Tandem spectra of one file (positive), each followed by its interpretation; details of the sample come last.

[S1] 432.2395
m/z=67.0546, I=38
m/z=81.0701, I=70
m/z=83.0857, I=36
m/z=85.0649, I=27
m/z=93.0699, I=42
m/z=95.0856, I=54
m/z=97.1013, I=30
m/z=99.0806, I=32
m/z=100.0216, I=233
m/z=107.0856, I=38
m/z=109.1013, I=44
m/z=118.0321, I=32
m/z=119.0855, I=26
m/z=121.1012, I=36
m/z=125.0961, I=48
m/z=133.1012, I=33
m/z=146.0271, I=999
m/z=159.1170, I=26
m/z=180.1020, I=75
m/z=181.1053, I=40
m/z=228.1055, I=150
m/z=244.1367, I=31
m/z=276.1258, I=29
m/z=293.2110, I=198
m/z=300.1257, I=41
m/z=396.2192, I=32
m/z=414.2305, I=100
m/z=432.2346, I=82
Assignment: Ion formula probably C21H38NO6S+. A better scan would help confirm this. Confidence 0.71. Eluted at 221 s.
Peak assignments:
  414.2305: C21H36NO5S+ (H2O lost)
  300.1257: C14H22NO4S+
  293.2110: C18H29O3+
  228.1055: C11H18NO2S+
  180.1020: C10H14NO2+
  146.0271: C5H8NO2S+
  125.0961: C8H13O+
  109.1013: C8H13+
  100.0216: C4H6NS+
  95.0856: C7H11+
  93.0699: C7H9+
  81.0701: C6H9+

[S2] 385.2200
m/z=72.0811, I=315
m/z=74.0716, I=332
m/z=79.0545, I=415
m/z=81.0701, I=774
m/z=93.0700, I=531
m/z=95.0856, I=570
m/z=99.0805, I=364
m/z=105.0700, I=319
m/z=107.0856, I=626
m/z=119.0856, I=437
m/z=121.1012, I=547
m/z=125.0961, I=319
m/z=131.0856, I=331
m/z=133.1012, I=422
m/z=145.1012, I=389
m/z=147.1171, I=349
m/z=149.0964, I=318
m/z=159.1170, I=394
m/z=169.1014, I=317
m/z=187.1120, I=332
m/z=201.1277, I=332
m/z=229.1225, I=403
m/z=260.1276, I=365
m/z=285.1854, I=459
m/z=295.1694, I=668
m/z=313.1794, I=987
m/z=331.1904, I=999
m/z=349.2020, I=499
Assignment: Ion formula probably C20H33O7+. This ion alone may not settle the call. Confidence 0.85. Eluted at 222 s.
Peak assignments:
  349.2020: C20H29O5+ (2 H2O lost)
  331.1904: C20H27O4+ (3 H2O lost)
  313.1794: C20H25O3+ (H8O4 lost)
  295.1694: C20H23O2+ (H10O5 lost)
  285.1854: C19H25O2+
  201.1277: C14H17O+
  187.1120: C13H15O+
  169.1014: C13H13+
  159.1170: C12H15+
  149.0964: C10H13O+
  145.1012: C11H13+
  131.0856: C10H11+
  125.0961: C8H13O+
  119.0856: C9H11+
  107.0856: C8H11+
  105.0700: C8H9+
  99.0805: C6H11O+
  95.0856: C7H11+
  93.0700: C7H9+
  81.0701: C6H9+
  79.0545: C6H7+

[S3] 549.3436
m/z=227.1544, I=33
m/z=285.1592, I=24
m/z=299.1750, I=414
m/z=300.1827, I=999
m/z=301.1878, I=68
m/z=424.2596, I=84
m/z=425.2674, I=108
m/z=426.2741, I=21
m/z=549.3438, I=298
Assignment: Ion formula probably C32H45N4O4+. This ion alone may not settle the call. Confidence 0.51. Eluted at 222 s.
Peak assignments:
  549.3438: precursor
  425.2674: C27H37O4+
  424.2596: C25H34N3O3+
  300.1827: C18H24N2O2+•
  299.1750: C18H23N2O2+

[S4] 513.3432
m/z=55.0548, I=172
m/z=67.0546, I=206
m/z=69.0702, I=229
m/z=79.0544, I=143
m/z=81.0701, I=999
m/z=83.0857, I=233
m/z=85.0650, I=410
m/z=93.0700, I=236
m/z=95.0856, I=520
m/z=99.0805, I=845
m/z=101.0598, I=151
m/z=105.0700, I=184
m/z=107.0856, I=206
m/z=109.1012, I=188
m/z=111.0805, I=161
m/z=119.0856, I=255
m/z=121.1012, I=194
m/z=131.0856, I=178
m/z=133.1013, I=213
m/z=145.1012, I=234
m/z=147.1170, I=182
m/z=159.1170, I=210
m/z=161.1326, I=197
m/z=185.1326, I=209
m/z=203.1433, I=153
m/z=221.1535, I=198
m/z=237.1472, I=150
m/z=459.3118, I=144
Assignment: Likely formula C28H48O8 ([M+H]+, ion C28H49O8+). A better scan would help confirm this. Confidence 0.72. Eluted at 222 s.
Peak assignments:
  459.3118: C28H43O5+ (3 H2O lost)
  237.1472: C14H21O3+
  221.1535: C14H21O2+
  203.1433: C14H19O+
  185.1326: C14H17+
  161.1326: C12H17+
  159.1170: C12H15+
  145.1012: C11H13+
  131.0856: C10H11+
  119.0856: C9H11+
  111.0805: C7H11O+
  109.1012: C8H13+
  107.0856: C8H11+
  105.0700: C8H9+
  101.0598: C5H9O2+
  99.0805: C6H11O+
  95.0856: C7H11+
  93.0700: C7H9+
  85.0650: C5H9O+
  83.0857: C6H11+
  81.0701: C6H9+
  79.0544: C6H7+
  69.0702: C5H9+
  67.0546: C5H7+
  55.0548: C4H7+

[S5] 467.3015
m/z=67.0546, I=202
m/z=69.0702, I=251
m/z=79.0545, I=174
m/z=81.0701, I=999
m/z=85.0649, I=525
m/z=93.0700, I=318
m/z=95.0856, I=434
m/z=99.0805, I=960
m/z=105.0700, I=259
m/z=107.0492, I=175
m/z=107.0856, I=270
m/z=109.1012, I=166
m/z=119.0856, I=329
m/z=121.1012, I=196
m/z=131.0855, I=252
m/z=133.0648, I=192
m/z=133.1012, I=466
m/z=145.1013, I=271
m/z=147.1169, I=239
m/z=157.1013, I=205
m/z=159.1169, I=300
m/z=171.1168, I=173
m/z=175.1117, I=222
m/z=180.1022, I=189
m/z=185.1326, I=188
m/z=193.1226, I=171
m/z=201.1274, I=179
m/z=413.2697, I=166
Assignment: Ion formula probably C26H43O7+. Confidence 0.81. Eluted at 224 s.
Peak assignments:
  413.2697: C26H37O4+ (3 H2O lost)
  201.1274: C14H17O+
  193.1226: C12H17O2+
  185.1326: C14H17+
  175.1117: C12H15O+
  171.1168: C13H15+
  159.1169: C12H15+
  157.1013: C12H13+
  145.1013: C11H13+
  133.0648: C9H9O+
  131.0855: C10H11+
  119.0856: C9H11+
  109.1012: C8H13+
  107.0856: C8H11+
  107.0492: C7H7O+
  105.0700: C8H9+
  99.0805: C6H11O+
  95.0856: C7H11+
  93.0700: C7H9+
  85.0649: C5H9O+
  81.0701: C6H9+
  79.0545: C6H7+
  69.0702: C5H9+
  67.0546: C5H7+

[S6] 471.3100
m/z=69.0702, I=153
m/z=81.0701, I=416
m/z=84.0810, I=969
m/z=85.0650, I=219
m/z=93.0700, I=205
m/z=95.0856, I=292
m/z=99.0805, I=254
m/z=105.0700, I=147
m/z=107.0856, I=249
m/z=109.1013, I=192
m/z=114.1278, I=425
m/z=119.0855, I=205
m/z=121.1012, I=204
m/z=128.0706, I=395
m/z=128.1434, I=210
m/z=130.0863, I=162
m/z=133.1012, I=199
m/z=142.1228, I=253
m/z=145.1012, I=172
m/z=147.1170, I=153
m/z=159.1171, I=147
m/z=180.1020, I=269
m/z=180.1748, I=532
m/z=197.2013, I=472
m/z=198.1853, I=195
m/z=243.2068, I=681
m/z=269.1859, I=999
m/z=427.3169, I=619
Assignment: Fragments with one fitting formula: 159.1171 C12H15+, 145.1012 C11H13+, 128.1434 C8H18N+, 119.0855 C9H11+, 114.1278 C7H16N+, 109.1013 C8H13+, 107.0856 C8H11+, 105.0700 C8H9+, 95.0856 C7H11+, 93.0700 C7H9+, 84.0810 C5H10N+, 81.0701 C6H9+, 69.0702 C5H9+. Often a marker: 84.0810 (lysine or pipecolate immonium); isomers are possible. No confident formula. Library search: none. Eluted at 224 s.

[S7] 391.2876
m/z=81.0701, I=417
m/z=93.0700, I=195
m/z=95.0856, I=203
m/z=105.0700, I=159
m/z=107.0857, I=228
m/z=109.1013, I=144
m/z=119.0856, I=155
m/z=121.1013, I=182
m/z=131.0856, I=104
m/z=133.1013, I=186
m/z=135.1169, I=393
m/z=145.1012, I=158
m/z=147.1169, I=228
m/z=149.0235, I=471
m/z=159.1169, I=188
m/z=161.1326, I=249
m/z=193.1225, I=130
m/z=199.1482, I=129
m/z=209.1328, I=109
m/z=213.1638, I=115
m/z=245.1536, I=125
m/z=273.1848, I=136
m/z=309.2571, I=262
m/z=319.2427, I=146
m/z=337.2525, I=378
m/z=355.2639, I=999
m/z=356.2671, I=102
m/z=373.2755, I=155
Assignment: [M+H]+ of C24H38O4; probably 12-Ketolithocholic acid, CC(CCC(=O)O)C1CCC2C3CCC4CC(O)CCC4(C)C3CC(=O)C12C or a near isomer. Likely class: Steroids and steroid derivatives. Confidence 0.71. Eluted at 225 s.
Candidates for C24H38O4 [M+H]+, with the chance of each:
  12-Ketolithocholic acid, CC(CCC(=O)O)C1CCC2C3CCC4CC(O)CCC4(C)C3CC(=O)C12C (27%)
  3beta-Hydroxy-11-oxo-5beta-cholan-24-oic Acid, CC(CCC(=O)O)C1CCC2C3CCC4CC(O)CCC4(C)C3C(=O)CC12C (12%)
  3alpha,7beta-Dihydroxy-5beta-chol-22-en-24-oic Acid, CC(C=CC(=O)O)C1CCC2C3C(O)CC4CC(O)CCC4(C)C3CCC12C (6%)
  7beta-Hydroxy-12-oxo-5beta-cholan-24-oic Acid, CC(CCC(=O)O)C1CCC2C3C(O)CC4CCCCC4(C)C3CC(=O)C12C (5%)
  something else (50%)
Peak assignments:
  373.2755: C24H37O3+ (H2O lost)
  355.2639: C24H35O2+ (2 H2O lost)
  337.2525: C24H33O+ (3 H2O lost)
  319.2427: C24H31+ (H8O4 lost)
  309.2571: C23H33+ (CH6O4 lost)
  273.1848: C18H25O2+
  245.1536: C16H21O2+
  213.1638: C16H21+
  209.1328: C16H17+
  199.1482: C15H19+
  193.1225: C12H17O2+
  161.1326: C12H17+
  159.1169: C12H15+
  149.0235: C8H5O3+
  145.1012: C11H13+
  131.0856: C10H11+
  119.0856: C9H11+
  109.1013: C8H13+
  107.0857: C8H11+
  105.0700: C8H9+
  95.0856: C7H11+
  93.0700: C7H9+
  81.0701: C6H9+

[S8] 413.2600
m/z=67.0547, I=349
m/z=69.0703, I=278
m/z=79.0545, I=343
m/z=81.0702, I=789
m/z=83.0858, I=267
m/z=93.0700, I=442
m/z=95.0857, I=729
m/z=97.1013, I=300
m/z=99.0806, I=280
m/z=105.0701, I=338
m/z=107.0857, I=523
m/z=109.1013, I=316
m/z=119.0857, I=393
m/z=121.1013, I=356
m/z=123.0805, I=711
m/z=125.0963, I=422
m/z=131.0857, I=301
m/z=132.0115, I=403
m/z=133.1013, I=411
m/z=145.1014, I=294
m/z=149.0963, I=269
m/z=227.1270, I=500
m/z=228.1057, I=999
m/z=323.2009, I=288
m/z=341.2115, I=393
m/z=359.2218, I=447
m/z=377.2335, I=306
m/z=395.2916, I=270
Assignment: Fragments with one fitting formula: 145.1014 C11H13+, 131.0857 C10H11+, 119.0857 C9H11+, 109.1013 C8H13+, 107.0857 C8H11+, 105.0701 C8H9+, 97.1013 C7H13+, 95.0857 C7H11+, 93.0700 C7H9+, 83.0858 C6H11+, 81.0702 C6H9+, 79.0545 C6H7+, 69.0703 C5H9+, 67.0547 C5H7+. No confident formula. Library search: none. Eluted at 226 s.

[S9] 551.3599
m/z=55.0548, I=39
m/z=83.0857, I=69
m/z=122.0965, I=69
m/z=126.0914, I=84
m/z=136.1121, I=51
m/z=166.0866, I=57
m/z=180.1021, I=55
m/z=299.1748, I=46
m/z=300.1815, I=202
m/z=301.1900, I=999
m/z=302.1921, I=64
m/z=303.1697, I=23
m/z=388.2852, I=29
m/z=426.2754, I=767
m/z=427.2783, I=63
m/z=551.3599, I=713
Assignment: Ion formula probably C32H47N4O4+. Confidence 0.50. Eluted at 226 s.
Peak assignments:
  551.3599: precursor
  426.2754: C25H36N3O3+
  301.1900: C18H25N2O2+
  300.1815: C13H24N4O4+•
  299.1748: C18H23N2O2+
  180.1021: C10H14NO2+
  166.0866: C9H12NO2+
  136.1121: C9H14N+
  126.0914: C7H12NO+
  122.0965: C8H12N+
  83.0857: C6H11+

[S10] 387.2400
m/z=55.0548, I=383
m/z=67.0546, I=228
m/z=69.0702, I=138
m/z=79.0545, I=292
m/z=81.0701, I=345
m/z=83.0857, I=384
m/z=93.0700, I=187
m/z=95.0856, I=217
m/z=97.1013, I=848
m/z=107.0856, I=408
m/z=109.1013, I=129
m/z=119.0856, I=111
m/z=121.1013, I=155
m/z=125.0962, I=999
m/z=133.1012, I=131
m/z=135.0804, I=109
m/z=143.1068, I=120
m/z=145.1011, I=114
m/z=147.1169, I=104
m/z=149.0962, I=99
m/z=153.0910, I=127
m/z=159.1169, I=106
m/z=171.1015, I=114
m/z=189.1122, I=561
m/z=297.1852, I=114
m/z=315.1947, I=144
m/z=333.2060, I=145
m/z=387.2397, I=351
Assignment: Ion formula probably C20H35O7+. Confidence 0.76. Eluted at 226 s.
Peak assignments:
  387.2397: precursor
  333.2060: C20H29O4+ (3 H2O lost)
  315.1947: C20H27O3+ (H8O4 lost)
  297.1852: C20H25O2+ (H10O5 lost)
  189.1122: C9H17O4+
  171.1015: C9H15O3+
  159.1169: C12H15+
  153.0910: C9H13O2+
  149.0962: C10H13O+
  145.1011: C11H13+
  143.1068: C8H15O2+
  135.0804: C9H11O+
  125.0962: C8H13O+
  119.0856: C9H11+
  109.1013: C8H13+
  107.0856: C8H11+
  97.1013: C7H13+
  95.0856: C7H11+
  93.0700: C7H9+
  83.0857: C6H11+
  81.0701: C6H9+
  79.0545: C6H7+
  69.0702: C5H9+
  67.0546: C5H7+
  55.0548: C4H7+

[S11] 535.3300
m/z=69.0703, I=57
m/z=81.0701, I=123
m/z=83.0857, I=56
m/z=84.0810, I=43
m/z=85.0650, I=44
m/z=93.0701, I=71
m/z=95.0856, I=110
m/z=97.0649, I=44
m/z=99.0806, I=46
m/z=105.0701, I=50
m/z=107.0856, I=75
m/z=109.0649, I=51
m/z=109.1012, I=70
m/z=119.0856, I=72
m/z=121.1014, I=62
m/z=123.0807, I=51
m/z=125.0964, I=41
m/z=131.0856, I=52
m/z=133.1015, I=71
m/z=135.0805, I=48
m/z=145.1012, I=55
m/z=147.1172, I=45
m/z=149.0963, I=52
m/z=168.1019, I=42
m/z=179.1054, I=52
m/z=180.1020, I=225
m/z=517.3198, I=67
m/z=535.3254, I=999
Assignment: Losses from the precursor: H2O to 517.3198. Fragments with one fitting formula: 145.1012 C11H13+, 131.0856 C10H11+, 119.0856 C9H11+, 109.1012 C8H13+, 107.0856 C8H11+, 105.0701 C8H9+, 95.0856 C7H11+, 93.0701 C7H9+, 84.0810 C5H10N+, 83.0857 C6H11+, 81.0701 C6H9+, 69.0703 C5H9+. Often a marker: 84.0810 (lysine or pipecolate immonium); isomers are possible. Ranked ion formulas (unconfirmed): C36H43N2O2+ 0.08. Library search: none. Eluted at 227 s.

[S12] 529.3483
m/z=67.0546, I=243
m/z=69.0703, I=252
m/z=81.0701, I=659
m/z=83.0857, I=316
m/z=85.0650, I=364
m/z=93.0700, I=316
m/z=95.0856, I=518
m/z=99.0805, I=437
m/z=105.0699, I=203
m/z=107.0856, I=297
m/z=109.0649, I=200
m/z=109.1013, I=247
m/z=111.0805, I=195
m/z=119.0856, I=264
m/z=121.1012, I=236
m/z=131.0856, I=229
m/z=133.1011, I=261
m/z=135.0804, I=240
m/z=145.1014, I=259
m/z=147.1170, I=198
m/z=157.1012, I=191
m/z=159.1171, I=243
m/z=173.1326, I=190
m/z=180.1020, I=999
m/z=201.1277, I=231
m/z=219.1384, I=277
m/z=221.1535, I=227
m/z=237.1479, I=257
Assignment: Ion formula probably C30H50NaO6+. This ion alone may not settle the call. Confidence 0.58. Eluted at 227 s.
Peak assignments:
  221.1535: C14H21O2+
  219.1384: C14H19O2+
  201.1277: C14H17O+
  173.1326: C13H17+
  159.1171: C12H15+
  157.1012: C12H13+
  145.1014: C11H13+
  135.0804: C9H11O+
  131.0856: C10H11+
  119.0856: C9H11+
  111.0805: C7H11O+
  109.1013: C8H13+
  109.0649: C7H9O+
  107.0856: C8H11+
  105.0699: C8H9+
  99.0805: C6H11O+
  95.0856: C7H11+
  93.0700: C7H9+
  85.0650: C5H9O+
  83.0857: C6H11+
  81.0701: C6H9+
  69.0703: C5H9+
  67.0546: C5H7+

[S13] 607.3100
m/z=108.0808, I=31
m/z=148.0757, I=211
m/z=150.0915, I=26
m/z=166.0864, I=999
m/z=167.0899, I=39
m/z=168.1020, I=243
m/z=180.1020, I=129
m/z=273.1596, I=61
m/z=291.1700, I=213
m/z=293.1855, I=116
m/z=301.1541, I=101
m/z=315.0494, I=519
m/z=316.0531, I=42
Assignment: Ion formula probably C33H43N4O7+. Likely class: Tetrapyrroles and derivatives. Confidence 0.83. Eluted at 228 s.
Peak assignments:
  315.0494: C16H11O7+
  301.1541: C17H21N2O3+
  293.1855: C16H25N2O3+
  291.1700: C16H23N2O3+
  273.1596: C16H21N2O2+
  180.1020: C10H14NO2+
  168.1020: C9H14NO2+
  166.0864: C9H12NO2+
  148.0757: C9H10NO+

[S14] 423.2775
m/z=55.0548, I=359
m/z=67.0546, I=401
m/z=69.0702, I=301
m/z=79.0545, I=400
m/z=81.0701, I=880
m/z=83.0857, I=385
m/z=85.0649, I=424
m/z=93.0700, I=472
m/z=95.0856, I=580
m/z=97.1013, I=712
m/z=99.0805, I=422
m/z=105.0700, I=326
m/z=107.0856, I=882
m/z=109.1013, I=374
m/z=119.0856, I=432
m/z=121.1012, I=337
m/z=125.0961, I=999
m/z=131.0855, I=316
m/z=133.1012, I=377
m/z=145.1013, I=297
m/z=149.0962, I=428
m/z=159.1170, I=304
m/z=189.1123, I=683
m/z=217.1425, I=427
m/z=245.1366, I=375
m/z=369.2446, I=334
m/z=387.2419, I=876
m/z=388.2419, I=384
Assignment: Ion formula probably C20H40NO8+. Eluted at 228 s.

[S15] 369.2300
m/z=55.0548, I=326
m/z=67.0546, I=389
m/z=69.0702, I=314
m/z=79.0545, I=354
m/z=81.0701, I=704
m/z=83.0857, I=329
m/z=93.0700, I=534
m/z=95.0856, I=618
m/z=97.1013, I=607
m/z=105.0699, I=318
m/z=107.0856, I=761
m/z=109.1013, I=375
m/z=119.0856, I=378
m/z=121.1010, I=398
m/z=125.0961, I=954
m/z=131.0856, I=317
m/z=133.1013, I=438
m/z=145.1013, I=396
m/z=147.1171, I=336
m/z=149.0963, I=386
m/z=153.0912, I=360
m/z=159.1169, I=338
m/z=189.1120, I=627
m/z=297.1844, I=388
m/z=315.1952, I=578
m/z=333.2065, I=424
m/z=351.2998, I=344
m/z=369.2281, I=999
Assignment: Ion formula probably C20H33O6+. Confidence 0.75. Eluted at 228 s.
Peak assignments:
  369.2281: precursor
  333.2065: C20H29O4+ (2 H2O lost)
  315.1952: C20H27O3+ (3 H2O lost)
  297.1844: C20H25O2+ (H8O4 lost)
  189.1120: C9H17O4+
  159.1169: C12H15+
  153.0912: C9H13O2+
  149.0963: C10H13O+
  145.1013: C11H13+
  131.0856: C10H11+
  125.0961: C8H13O+
  119.0856: C9H11+
  109.1013: C8H13+
  107.0856: C8H11+
  105.0699: C8H9+
  97.1013: C7H13+
  95.0856: C7H11+
  93.0700: C7H9+
  83.0857: C6H11+
  81.0701: C6H9+
  79.0545: C6H7+
  69.0702: C5H9+
  67.0546: C5H7+
  55.0548: C4H7+

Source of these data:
Mass spectrometer: Q Exactive
Study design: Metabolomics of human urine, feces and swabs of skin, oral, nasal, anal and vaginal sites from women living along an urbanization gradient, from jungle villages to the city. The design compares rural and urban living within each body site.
This injection: method: C18 positive ESI, Q Exactive; run type: blank
Dataset: Amerindians UrbanizationGradient
Accession: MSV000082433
